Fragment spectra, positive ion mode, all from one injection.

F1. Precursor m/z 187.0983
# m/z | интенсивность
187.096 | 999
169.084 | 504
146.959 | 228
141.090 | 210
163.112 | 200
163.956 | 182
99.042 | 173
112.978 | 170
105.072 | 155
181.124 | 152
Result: Composition C9H15O4+; not identified further. This scan alone may not settle the call. Retention time: 2.4 min.

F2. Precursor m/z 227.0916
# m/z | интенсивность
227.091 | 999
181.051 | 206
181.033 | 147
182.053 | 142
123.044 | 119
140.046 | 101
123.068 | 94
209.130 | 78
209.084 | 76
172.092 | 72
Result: Tentative composition C11H15O5+. This scan alone may not settle the call. Retention time: 2.4 min.

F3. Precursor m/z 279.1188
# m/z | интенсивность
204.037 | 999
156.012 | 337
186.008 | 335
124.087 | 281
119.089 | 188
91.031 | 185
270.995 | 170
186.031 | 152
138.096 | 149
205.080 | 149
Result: Tentative composition C13H20NaO5+. This ion alone may not settle the call. Retention time: 2.4 min.

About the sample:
Source given for the study: environmental samples
Instrument: maXis
Study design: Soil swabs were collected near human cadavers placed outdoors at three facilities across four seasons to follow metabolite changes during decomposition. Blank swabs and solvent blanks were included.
This injection: material: soil swab near human cadaver; setting: semi-arid steppe facility; method: reverse phase C18, positive ESI, maXis II; treatment: cadaver decomposition
Dataset: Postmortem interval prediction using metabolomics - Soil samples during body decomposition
